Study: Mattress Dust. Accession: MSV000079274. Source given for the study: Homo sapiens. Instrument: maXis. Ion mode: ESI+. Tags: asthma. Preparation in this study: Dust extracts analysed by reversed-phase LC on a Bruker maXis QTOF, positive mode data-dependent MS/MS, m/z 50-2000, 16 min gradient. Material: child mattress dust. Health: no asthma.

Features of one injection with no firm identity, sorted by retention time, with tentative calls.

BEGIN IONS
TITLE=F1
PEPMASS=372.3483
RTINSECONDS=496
283.262 999 C18H35O2+ (loss of C4H11NO)
284.266 180
310.309 288 C20H40NO+ (loss of C2H6O2)
311.313 84
354.333 31
372.346 59 C22H46NO3+ (precursor)
END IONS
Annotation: C22H46NO3+; most likely C22H45NO3 as [M+H]+. No structure assigned. Estimated probability 0.82.
Possible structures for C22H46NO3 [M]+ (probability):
2-hexadecanoyloxyethyl-(2-hydroxyethyl)-dimethylazanium, CCCCCCCCCCCCCCCC(=O)OCC[N+](C)(C)CCO: 0.11
not listed: 0.89

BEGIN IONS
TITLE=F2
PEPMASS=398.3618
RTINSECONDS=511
121.100 25
135.119 22
309.278 999 C20H37O2+ (loss of C4H11NO)
310.281 218
311.284 35
398.362 137 C24H48NO3+ (precursor)
END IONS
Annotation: Tentatively CCCCCCCCC=CCCCCCCCC(=O)OCC[N+](C)(C)CCO or a related isomer (C24H48NO3, [M]+). Estimated probability 0.58.
Possible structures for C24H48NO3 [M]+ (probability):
CCCCCCCCC=CCCCCCCCC(=O)OCC[N+](C)(C)CCO: 0.58
not listed: 0.42

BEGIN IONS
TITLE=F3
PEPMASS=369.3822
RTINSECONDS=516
103.123 41 C5H15N2+
120.100 63
283.266 66
324.325 999 C21H42NO+ (loss of C2H7N)
325.327 259
326.332 57
369.380 238 C23H49N2O+ (precursor)
END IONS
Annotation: [M+H]+ of C23H48N2O; probably Stearamidopropyl dimethylamine, CCCCCCCCCCCCCCCCCC(=O)NCCCN(C)C or a near isomer. Class: Fatty Acyls. Estimated probability 0.80.
Possible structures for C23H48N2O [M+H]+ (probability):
Stearamidopropyl dimethylamine, CCCCCCCCCCCCCCCCCC(=O)NCCCN(C)C: 0.80
not listed: 0.20

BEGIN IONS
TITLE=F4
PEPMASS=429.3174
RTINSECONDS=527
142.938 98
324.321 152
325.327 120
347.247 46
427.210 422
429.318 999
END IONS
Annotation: The ion is C22H46NaO6+. This ion alone may not settle the call.

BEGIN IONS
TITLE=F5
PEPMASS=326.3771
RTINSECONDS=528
186.220 367 C12H28N+ (loss of C10H20)
187.222 78
326.376 999 C22H48N+ (precursor)
END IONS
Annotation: [M]+ of C22H48N: Didecyl-dimethylammonium, CCCCCCCCCC[N+](C)(C)CCCCCCCCCC, or an isomer much like it. Class: Organonitrogen compounds. Estimated probability 0.96.
Possible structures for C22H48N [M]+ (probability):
Didecyl-dimethylammonium, CCCCCCCCCC[N+](C)(C)CCCCCCCCCC: 0.96
not listed: 0.04

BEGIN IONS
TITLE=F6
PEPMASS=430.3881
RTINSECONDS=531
311.294 999 C20H39O2+ (loss of C5H13NO2)
312.297 246
313.300 39
430.389 121 C25H52NO4+ (precursor)
END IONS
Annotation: Tentatively bis(2-hydroxyethyl)-methyl-(2-octadecanoyloxyethyl)azanium, CCCCCCCCCCCCCCCCCC(=O)OCC[N+](C)(CCO)CCO or a related isomer (C25H52NO4, [M]+). Estimated probability 0.62.
Possible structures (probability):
bis(2-hydroxyethyl)-methyl-(2-octadecanoyloxyethyl)azanium, CCCCCCCCCCCCCCCCCC(=O)OCC[N+](C)(CCO)CCO as [M]+: 0.62
2-(2-prop-2-enoxyethoxy)ethyl octadecanoate, C=CCOCCOCCOC(=O)CCCCCCCCCCCCCCCCC as [M+NH4]+: 0.04
2-[2-[2-(methylamino)ethoxy]ethoxy]ethyl octadecanoate, CCCCCCCCCCCCCCCCCC(=O)OCCOCCOCCNC as [M+H]+: 0.03
not listed: 0.31

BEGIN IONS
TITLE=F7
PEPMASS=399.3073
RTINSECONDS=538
95.085 36
311.292 71 C20H39O2+ (loss of CH5NaO3)
399.307 999 C21H44NaO5+ (precursor)
END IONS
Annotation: Tentatively 2-[2-[2-(2-tridecan-7-yloxyethoxy)ethoxy]ethoxy]ethanol, CCCCCCC(CCCCCC)OCCOCCOCCOCCO or a related isomer (C21H44O5, [M+Na]+). This ion alone may not settle the call. Estimated probability 0.51.

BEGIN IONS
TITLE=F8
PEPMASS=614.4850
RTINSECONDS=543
117.091 75 C6H13O2+
131.068 86
133.085 999 C6H13O3+
134.088 115
135.100 57 C6H15O3+
175.095 74 C8H15O4+
177.112 561 C8H17O4+
178.114 62
181.195 56 C13H25+
183.209 217 C13H27+
184.208 55
221.138 225 C10H21O5+
227.238 87 C15H31O+
239.148 64 C10H23O6+
265.165 63 C12H25O6+
271.260 127 C17H35O2+
272.263 71
283.172 79
309.190 58 C14H29O7+
315.290 101 C19H39O3+
316.293 74
371.232 59
415.255 280 C18H39O10+ (loss of C13H29N)
416.261 71
535.317 87
597.458 371 C31H65O10+ (loss of NH3)
598.461 130
614.478 97 C31H68NO10+ (precursor)
END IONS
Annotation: Tentatively CCCCCCCCCCCCCOCCOCCOCCOCCOCCOCCOCCOCCOCCO or a related isomer (C31H64O10, [M+NH4]+). Estimated probability 0.50.
Possible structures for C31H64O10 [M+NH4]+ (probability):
CCCCCCCCCCCCCOCCOCCOCCOCCOCCOCCOCCOCCOCCO: 0.37
CC(C)CCCCCCCCCCOCCOCCOCCOCCOCCOCCOCCOCCOCCO: 0.06
CCCCCCCCCCC(C)COCCOCCOCCOCCOCCOCCOCCOCCOCCO: 0.04
not listed: 0.53

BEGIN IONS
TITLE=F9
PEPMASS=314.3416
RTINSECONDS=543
296.330 272 C20H42N+ (loss of H2O)
297.329 65
314.342 999 C20H44NO+ (precursor)
END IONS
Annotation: C20H44NO+; most likely C20H43NO as [M+H]+. No structure assigned. Estimated probability 0.98.

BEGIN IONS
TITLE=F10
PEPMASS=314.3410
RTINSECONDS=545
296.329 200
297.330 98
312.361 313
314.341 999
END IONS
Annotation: Best ion formula, uncertain: C20H44NO+.

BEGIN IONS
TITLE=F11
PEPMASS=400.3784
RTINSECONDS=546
311.294 999 C20H39O2+ (loss of C4H11NO)
312.297 224
313.298 28
400.378 95 C24H50NO3+ (precursor)
END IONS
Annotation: Tentatively 2-hydroxyethyl-dimethyl-(2-octadecanoyloxyethyl)azanium, CCCCCCCCCCCCCCCCCC(=O)OCC[N+](C)(C)CCO or a related isomer (C24H50NO3, [M]+). Estimated probability 0.59.
Possible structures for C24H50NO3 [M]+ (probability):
2-hydroxyethyl-dimethyl-(2-octadecanoyloxyethyl)azanium, CCCCCCCCCCCCCCCCCC(=O)OCC[N+](C)(C)CCO: 0.59
not listed: 0.41

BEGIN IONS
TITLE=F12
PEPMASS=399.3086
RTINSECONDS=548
311.294 786 C20H39O2+ (loss of CH5NaO3)
312.297 149
399.308 999 C21H44NaO5+ (precursor)
END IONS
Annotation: Tentatively 2-[2-[2-(2-tridecan-7-yloxyethoxy)ethoxy]ethoxy]ethanol, CCCCCCC(CCCCCC)OCCOCCOCCOCCO or a related isomer (C21H44O5, [M+Na]+). This ion alone may not settle the call. Estimated probability 0.51.

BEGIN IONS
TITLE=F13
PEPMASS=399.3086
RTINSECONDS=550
311.294 130 C20H39O2+ (loss of CH5NaO3)
312.297 19
399.308 999 C21H44NaO5+ (precursor)
END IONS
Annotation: Tentatively 2-[2-[2-(2-tridecan-7-yloxyethoxy)ethoxy]ethoxy]ethanol, CCCCCCC(CCCCCC)OCCOCCOCCOCCO or a related isomer (C21H44O5, [M+Na]+). This ion alone may not settle the call. Estimated probability 0.52.

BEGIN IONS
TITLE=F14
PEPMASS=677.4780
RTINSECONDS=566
133.089 37
283.263 114 C18H35O2+
284.266 22
677.481 999 C34H70NaO11+ (precursor)
END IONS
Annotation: Tentatively CCCCCCCCCCCCCCOCCOCCOCCOCCOCCOCCOCCOCCOCCOCCO or a related isomer (C34H70O11, [M+Na]+). This ion alone may not settle the call. Estimated probability 0.51.

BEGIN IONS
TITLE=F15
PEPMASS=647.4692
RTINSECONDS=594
133.084 129
144.076 55
166.087 41
175.095 30 C8H15O4+
177.111 79 C8H17O4+
188.102 58
210.116 26
221.137 26 C10H21O5+
289.162 20
311.296 23 C20H39O2+
333.187 32
377.215 43 C16H34NaO8+
378.209 22
421.237 37 C18H38NaO9+
457.306 31
485.336 28 C23H49O10+ (loss of C10H19Na)
647.471 999 C33H68NaO10+ (precursor)
END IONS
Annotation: C33H68NaO10+; most likely C33H68O10 as [M+Na]+. No structure assigned. Estimated probability 0.75.
Possible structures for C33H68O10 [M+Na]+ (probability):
CCCCCCCCCCCCCCCOCCOCCOCCOCCOCCOCCOCCOCCOCCO: 0.39
CCCCCCCCCCCCCOCCOCCOCCOCCOCCOCCOCCOCCOCCOCC: 0.12
CCCCCCCCCCCCOCC(C)OCC(C)OCC(C)OCCOCCOCCOCCOCCOCCO: 0.05
not listed: 0.44

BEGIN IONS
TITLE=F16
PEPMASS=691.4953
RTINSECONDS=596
133.087 42 C6H13O3+
309.286 22
691.496 999 C35H72NaO11+ (precursor)
END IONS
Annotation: C35H72NaO11+; most likely C35H72O11 as [M+Na]+. No structure assigned. This ion alone may not settle the call. Estimated probability 0.77.

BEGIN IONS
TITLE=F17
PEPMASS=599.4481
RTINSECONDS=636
135.043 499
161.097 134 C11H13O+
295.156 53
599.447 999 C32H64NaO8+ (precursor)
END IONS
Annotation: C32H64NaO8+; most likely C32H64O8 as [M+Na]+. No structure assigned. This ion alone may not settle the call. Estimated probability 0.83.

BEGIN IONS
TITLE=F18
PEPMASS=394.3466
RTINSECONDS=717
134.096 166 C9H12N+
135.101 18
322.253 60 C23H32N+ from *C(C)(C)c1ccc(Nc2ccc(C(C)(C)CC(C)(C)C)cc2)cc1
323.257 59
394.345 999 C28H44N+ (precursor)
END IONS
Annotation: Likely DODPA, CC(C)(C)CC(C)(C)c1ccc(Nc2ccc(C(C)(C)CC(C)(C)C)cc2)cc1 (C28H43N, [M+H]+). Class: Benzene and substituted derivatives. Estimated probability 0.71.
Possible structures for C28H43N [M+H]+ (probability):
DODPA, CC(C)(C)CC(C)(C)c1ccc(Nc2ccc(C(C)(C)CC(C)(C)C)cc2)cc1: 0.71
CCCCCC(C)(C)c1ccc(Nc2ccc(C(C)(C)CCCCC)cc2)cc1: 0.12
CCC(C)(C)C(C)(C)c1ccc(Nc2ccc(C(C)(C)C(C)(C)CC)cc2)cc1: 0.04
not listed: 0.13

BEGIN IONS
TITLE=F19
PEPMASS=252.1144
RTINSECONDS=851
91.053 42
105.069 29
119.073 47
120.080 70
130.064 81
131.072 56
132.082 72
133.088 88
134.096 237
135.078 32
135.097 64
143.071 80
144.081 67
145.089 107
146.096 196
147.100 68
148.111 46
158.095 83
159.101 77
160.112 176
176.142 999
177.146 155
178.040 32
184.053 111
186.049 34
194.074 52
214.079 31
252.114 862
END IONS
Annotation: Losses from the precursor: C5H8 to 184.053. Ranked ion formulas (unconfirmed): C14H19ClNO+ 0.30. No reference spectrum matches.

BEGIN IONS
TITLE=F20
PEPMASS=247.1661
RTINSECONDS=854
107.060 84 C6H7N2+ (loss of C6H12N4)
124.087 999 C6H10N3+ (loss of C6H9N3)
125.089 68
148.086 350 C8H10N3+ (loss of C4H9N3)
149.089 23
165.113 109 C8H13N4+ (loss of C4H6N2)
189.112 49 C10H13N4+ (loss of C2H6N2)
END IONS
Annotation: Best ion formula, uncertain: C12H19N6+. Estimated probability 0.74.
